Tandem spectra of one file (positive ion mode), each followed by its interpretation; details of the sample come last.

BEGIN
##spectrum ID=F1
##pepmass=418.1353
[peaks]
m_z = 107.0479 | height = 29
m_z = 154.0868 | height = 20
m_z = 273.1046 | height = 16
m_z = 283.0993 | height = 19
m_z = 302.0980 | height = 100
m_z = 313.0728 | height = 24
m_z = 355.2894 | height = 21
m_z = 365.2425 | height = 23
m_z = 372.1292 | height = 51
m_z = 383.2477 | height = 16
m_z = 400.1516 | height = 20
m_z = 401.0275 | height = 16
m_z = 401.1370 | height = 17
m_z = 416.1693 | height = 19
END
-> Neutral losses: CH2O2 to 372.1292. Ranked ion formulas (unconfirmed): C21H21N3NaO5+, score 0.25. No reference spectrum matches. tR 15.0 min.

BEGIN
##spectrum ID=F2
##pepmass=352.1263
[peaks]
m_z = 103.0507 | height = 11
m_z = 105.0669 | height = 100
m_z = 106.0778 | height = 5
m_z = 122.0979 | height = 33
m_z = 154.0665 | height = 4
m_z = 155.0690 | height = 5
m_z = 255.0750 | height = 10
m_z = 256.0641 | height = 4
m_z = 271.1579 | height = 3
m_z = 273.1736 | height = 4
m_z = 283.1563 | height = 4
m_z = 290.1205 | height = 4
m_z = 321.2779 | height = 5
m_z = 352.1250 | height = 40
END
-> Ranked ion formulas (unconfirmed): C12H23N3O7P+, score 0.09. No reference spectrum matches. tR 14.0 min.

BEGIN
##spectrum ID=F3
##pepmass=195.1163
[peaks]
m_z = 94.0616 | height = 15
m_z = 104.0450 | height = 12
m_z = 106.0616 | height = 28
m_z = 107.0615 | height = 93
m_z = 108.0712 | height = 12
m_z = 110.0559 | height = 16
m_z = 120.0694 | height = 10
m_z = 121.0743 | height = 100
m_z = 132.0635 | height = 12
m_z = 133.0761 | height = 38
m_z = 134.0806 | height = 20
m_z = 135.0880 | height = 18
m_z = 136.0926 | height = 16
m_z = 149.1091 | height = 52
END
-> Neutral losses: CH2O2 to 149.1091. Formula: undetermined. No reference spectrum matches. tR 8.8 min.

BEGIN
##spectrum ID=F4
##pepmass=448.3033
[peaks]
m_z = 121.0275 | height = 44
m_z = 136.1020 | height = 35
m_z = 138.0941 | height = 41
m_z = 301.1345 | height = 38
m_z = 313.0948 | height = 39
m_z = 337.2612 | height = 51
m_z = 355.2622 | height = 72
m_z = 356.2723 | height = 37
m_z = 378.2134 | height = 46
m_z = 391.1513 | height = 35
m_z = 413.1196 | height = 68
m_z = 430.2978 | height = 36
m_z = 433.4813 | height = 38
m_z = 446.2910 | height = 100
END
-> Tentative composition C26H42NO5+. This scan alone may not settle the call. tR 15.4 min.

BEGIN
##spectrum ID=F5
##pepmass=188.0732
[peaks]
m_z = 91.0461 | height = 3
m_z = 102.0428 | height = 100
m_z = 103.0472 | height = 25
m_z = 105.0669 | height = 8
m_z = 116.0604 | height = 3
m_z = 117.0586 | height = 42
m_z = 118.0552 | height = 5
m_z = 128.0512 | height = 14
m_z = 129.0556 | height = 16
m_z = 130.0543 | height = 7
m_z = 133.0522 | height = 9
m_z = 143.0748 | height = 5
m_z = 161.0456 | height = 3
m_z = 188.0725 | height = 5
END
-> Tentative composition C11H10NO2+. This scan alone may not settle the call. Much of the strong signal is not assigned to this ion. tR 13.2 min.

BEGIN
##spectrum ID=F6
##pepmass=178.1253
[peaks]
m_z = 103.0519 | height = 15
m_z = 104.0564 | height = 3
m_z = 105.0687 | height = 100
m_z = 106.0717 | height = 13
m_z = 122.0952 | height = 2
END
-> Tentative composition C11H16NO+. tR 13.9 min.
Peak assignments: 103.0519 C8H7+ loss of C3H9NO | 105.0687 C8H9+ loss of C3H7NO

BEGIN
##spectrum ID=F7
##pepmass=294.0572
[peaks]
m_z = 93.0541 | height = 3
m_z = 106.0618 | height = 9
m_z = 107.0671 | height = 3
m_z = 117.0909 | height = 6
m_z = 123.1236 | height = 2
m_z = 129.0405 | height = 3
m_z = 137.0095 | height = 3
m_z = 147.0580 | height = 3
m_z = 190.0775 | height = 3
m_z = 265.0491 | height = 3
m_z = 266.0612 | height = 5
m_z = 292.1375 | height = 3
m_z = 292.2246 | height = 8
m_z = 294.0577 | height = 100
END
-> Neutral losses: CO to 266.0612. Formula: undetermined. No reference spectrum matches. tR 12.3 min.

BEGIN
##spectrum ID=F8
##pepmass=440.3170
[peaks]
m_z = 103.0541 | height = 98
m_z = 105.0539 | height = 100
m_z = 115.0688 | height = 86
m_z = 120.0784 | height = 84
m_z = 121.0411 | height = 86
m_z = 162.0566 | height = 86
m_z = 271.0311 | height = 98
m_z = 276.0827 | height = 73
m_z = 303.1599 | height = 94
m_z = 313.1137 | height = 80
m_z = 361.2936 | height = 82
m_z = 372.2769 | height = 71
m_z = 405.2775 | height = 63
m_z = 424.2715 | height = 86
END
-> Neutral losses: H2O + NH3 to 405.2775. Fragments with one fitting formula: 105.0539 C4H9O3+. Formula: undetermined. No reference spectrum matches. tR 15.9 min.

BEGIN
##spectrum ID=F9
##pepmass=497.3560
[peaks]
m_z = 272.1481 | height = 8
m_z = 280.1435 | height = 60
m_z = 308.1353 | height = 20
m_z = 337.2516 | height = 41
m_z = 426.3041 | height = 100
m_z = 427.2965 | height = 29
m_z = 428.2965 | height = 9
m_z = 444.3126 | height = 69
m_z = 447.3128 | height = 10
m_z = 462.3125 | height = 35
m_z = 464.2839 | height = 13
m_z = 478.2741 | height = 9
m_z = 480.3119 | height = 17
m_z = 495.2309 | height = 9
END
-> Tentative composition C27H49N2O6+. This ion alone may not settle the call. tR 15.2 min.
Peak assignments: 272.1481 C13H22NO5+ | 337.2516 C24H33O+ | 427.2965 C26H39N2O3+ loss of CH10O3 | 428.2965 C23H42NO6+ loss of C4H7N | 444.3126 C27H42NO4+ loss of 2 H2O + NH3

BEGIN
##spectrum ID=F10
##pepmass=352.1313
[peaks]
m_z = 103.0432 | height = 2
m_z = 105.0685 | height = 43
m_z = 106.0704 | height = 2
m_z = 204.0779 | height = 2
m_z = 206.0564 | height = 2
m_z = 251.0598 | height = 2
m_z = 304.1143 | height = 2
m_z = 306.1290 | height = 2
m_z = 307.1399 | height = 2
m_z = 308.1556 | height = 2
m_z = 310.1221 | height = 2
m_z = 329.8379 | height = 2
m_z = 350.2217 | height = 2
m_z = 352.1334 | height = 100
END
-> Ranked ion formulas (unconfirmed): C16H22N3O4S+, score 0.52. Top candidate: [M+H]+ of C16H21N3O4S. Assuming C16H22N3O4S+: fragments: 310.1221 C14H20N3O3S+, 308.1556 C15H22N3O4+, 306.1290 C15H20N3O2S+, 105.0685 C8H9+. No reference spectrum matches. tR 12.1 min.

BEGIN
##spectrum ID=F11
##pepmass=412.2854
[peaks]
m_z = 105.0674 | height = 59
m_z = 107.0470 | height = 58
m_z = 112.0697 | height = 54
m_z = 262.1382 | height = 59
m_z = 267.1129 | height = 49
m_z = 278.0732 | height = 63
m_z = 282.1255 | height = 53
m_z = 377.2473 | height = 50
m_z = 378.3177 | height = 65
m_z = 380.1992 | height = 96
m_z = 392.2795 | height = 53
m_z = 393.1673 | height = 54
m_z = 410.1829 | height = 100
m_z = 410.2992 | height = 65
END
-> Neutral losses: HF to 392.2795, H2O + NH3 to 377.2473. Formula: undetermined. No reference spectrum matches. tR 12.8 min.

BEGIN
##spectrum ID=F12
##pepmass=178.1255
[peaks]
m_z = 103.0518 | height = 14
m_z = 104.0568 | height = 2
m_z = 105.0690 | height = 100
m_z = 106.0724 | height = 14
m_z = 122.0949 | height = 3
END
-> Tentative composition C11H16NO+. tR 12.0 min.
Peak assignments: 105.0690 C8H9+ loss of C3H7NO

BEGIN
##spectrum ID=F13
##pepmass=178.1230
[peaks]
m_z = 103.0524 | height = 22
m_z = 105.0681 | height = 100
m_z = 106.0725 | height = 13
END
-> Tentative composition C11H16NO+. tR 15.6 min.
Peak assignments: 103.0524 C8H7+ loss of C3H9NO | 105.0681 C8H9+ loss of C3H7NO

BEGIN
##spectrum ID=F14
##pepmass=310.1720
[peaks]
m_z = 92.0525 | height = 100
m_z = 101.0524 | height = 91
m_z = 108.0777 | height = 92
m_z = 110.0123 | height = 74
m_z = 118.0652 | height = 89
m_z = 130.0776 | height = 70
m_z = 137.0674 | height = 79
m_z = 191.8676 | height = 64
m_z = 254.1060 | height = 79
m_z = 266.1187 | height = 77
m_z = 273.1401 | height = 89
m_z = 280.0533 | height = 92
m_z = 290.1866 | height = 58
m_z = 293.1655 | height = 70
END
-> Tentative composition C19H21FN3+. tR 10.1 min.

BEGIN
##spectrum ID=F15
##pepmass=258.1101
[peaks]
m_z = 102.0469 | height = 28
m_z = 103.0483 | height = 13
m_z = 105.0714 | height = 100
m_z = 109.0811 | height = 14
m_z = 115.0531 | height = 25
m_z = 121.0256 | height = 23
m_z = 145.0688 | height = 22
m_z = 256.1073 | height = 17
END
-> Ranked ion formulas (unconfirmed): C13H15F3NO+, score 0.37. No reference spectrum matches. tR 11.9 min.

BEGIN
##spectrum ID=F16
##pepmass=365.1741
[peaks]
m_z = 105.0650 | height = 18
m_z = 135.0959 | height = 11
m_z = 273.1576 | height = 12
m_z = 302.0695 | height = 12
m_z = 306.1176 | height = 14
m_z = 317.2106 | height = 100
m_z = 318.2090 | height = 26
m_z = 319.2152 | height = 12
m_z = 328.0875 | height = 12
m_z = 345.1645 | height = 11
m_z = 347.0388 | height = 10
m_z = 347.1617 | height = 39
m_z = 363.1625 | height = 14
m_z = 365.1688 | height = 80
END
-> Neutral losses: H2O to 347.1617, HF to 345.1645. Formula: undetermined. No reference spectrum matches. tR 15.5 min.

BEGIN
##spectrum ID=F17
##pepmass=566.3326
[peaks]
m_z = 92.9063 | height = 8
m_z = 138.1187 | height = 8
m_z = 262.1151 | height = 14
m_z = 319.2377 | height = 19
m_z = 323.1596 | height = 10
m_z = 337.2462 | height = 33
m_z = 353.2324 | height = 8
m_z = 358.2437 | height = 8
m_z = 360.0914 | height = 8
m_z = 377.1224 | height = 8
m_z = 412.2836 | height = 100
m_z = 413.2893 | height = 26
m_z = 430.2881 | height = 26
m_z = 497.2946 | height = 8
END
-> Tentative composition C30H48NO9+. tR 15.7 min.
Peak assignments: 353.2324 C20H33O5+ | 412.2836 C26H38NO3+
Structure candidates for C30H47NO9 [M+H]+, most likely first: CC(CCC(=O)NCC(=O)O)C1CCC2C3C(O)CC4CC(OC(=O)CCC(=O)O)CCC4(C)C3CC(O)C12C, p=0.36 | not listed, p=0.64

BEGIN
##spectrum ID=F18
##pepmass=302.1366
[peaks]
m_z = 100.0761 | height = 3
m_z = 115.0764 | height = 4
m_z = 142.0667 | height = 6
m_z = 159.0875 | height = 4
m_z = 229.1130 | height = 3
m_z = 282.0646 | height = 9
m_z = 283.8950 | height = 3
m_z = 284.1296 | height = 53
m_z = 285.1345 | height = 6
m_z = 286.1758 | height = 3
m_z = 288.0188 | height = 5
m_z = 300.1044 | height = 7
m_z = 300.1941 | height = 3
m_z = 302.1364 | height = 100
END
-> Tentatively Oxymorphone, CN1CCC23c4c5ccc(O)c4OC2C(=O)CCC3(O)C1C5 (C17H19NO4, [M+H]+). tR 10.6 min.
Peak assignments: 100.0761 C5H10NO+ | 115.0764 C6H11O2+ | 284.1296 C17H18NO3+ loss of H2O | 302.1364 precursor

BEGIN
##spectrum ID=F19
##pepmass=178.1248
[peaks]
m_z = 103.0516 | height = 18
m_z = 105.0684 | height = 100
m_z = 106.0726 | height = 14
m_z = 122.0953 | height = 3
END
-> Tentative composition C11H16NO+. tR 14.8 min.
Peak assignments: 105.0684 C8H9+ loss of C3H7NO

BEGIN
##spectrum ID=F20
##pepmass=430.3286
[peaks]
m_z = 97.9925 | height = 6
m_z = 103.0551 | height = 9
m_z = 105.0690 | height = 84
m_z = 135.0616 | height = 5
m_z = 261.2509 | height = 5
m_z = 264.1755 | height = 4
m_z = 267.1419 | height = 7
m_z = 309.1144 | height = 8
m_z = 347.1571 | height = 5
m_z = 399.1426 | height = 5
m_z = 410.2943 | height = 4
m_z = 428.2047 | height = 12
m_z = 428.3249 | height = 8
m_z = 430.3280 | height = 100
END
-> Tentative composition C27H44NO3+. This scan alone may not settle the call. tR 10.1 min.
Peak assignments: 103.0551 C8H7+ | 105.0690 C8H9+

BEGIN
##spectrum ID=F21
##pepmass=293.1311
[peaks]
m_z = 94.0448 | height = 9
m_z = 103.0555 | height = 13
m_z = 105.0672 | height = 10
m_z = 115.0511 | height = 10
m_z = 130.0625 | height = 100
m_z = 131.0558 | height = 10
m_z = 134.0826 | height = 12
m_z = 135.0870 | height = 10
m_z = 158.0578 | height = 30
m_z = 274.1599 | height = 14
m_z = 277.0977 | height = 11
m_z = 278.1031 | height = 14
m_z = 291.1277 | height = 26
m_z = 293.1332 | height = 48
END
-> Ion formula C18H17N2O2+; adduct and structure open. This scan alone may not settle the call. tR 8.7 min.

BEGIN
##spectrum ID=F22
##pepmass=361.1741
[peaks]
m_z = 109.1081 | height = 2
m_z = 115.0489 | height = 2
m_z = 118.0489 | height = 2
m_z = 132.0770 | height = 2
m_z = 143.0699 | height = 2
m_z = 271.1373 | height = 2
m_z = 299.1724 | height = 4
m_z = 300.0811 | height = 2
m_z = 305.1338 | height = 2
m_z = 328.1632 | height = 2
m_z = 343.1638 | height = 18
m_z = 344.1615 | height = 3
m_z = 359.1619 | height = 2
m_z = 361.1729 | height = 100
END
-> Neutral losses: H2O to 343.1638. Fragments with one fitting formula: 118.0489 C4H8NO3+. Ranked ion formulas (unconfirmed): C19H25N2O5+, score 0.48. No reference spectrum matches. tR 8.8 min.

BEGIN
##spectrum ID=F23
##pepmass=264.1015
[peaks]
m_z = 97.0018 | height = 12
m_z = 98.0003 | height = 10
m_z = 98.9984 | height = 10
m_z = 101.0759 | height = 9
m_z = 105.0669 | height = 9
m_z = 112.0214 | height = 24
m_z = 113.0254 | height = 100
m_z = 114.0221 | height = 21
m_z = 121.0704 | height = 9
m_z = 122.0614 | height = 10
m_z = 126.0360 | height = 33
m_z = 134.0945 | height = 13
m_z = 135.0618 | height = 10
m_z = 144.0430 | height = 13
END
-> Ranked ion formulas (unconfirmed): C9H18N3O4S+, score 0.10. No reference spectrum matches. tR 12.6 min.

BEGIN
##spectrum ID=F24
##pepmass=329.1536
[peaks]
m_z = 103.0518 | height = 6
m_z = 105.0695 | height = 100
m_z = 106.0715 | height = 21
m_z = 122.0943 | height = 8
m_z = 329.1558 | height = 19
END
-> Ranked ion formulas (unconfirmed): C15H25N2O4S+, score 0.12. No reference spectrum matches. tR 13.3 min.

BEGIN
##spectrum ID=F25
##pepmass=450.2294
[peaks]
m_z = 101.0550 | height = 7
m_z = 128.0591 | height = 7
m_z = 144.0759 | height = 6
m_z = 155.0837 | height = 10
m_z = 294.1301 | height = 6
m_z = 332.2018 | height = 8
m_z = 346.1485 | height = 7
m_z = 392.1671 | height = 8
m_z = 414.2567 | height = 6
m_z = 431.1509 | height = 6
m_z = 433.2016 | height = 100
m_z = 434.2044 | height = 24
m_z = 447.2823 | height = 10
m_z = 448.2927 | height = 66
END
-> Tentative composition C20H36NO10+. This scan alone may not settle the call. tR 14.6 min.
Peak assignments: 155.0837 C12H11+ | 332.2018 C16H30NO6+ | 346.1485 C15H24NO8+ | 433.2016 C20H33O10+ loss of NH3
Structure candidates for C20H32O10 [M+NH4]+, most likely first: 1,4,7,14,17,20-hexaoxacyclohexacosane-8,13,21,26-tetrone, O=C1CCCCC(=O)OCCOCCOC(=O)CCCCC(=O)OCCOCCO1, p=0.33 | C1COC2COC3C(COC23)OCCOCCOC2COC3C(COC23)OCCO1, p=0.06 | not listed, p=0.61

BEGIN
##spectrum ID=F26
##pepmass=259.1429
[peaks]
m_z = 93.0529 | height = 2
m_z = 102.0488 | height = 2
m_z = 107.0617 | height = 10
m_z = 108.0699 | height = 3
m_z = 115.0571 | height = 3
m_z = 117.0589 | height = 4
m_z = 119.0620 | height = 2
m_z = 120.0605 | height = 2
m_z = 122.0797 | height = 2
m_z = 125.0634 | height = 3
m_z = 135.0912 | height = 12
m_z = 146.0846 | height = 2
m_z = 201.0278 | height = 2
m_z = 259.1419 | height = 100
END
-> Fragments with one fitting formula: 122.0797 C4H12NO3+, 93.0529 C3H9O3+. Formula: undetermined. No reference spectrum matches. tR 14.5 min.

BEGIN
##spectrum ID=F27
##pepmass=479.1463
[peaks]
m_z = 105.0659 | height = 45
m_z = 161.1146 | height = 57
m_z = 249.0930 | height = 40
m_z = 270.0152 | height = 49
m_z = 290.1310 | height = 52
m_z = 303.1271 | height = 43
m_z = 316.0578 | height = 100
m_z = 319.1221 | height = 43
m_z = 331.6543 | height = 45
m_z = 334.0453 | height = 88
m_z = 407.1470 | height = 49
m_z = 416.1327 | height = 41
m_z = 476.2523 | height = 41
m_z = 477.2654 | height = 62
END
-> Formula: undetermined. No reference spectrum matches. tR 10.1 min.

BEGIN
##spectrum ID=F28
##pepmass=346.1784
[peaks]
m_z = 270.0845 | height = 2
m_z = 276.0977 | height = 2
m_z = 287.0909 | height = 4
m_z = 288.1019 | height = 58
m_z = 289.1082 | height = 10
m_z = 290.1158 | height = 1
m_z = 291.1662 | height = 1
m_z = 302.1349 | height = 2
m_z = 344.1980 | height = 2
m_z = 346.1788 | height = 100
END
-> Tentative composition C23H24NO2+. tR 13.6 min.
Peak assignments: 288.1019 C19H14NO2+ loss of C4H10 | 346.1788 precursor

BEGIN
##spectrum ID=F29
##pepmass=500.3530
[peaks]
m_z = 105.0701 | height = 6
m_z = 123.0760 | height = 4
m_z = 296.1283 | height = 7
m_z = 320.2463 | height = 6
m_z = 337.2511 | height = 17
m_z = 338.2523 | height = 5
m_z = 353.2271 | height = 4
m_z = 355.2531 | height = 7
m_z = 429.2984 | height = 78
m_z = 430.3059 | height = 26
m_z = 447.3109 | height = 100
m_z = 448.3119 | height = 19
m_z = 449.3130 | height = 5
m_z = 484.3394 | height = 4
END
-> C27H50NO7+; most likely C27H46O7 as [M+NH4]+. No structure assigned. tR 15.4 min.
Peak assignments: 105.0701 C8H9+ | 337.2511 C24H33O+ | 353.2271 C20H33O5+ | 429.2984 C27H41O4+ loss of H9NO3 | 447.3109 C27H43O5+ loss of 2 H2O + NH3
Structure candidates for C27H46O7 [M+NH4]+, most likely first: CC(CCC(=O)OCC(O)CO)C1CCC2C3C(O)CC4CC(O)CCC4(C)C3CC(O)C12C (in silico), p=0.09 | CC(CCC(=O)OC(CO)CO)C1CCC2C3C(O)CC4CC(O)CCC4(C)C3CC(O)C12C (in silico), p=0.04 | CC(CCC(=O)OCC(O)CO)C1CCC2C3C(O)C(O)C4CC(O)CCC4(C)C3CCC12C (in silico), p=0.03 | not listed, p=0.84

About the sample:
Organism or sample type: Bacteria (unidentified marine isolate)
Instrument: micrOTOF-Q II
Material: bacterial culture extract
Insecticidal activity class: C
Extract: ethyl acetate
Method: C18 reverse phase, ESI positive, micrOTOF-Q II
Medium: A1 liquid medium
Data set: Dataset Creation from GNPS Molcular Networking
Keywords: Marine, Bacteria
Repository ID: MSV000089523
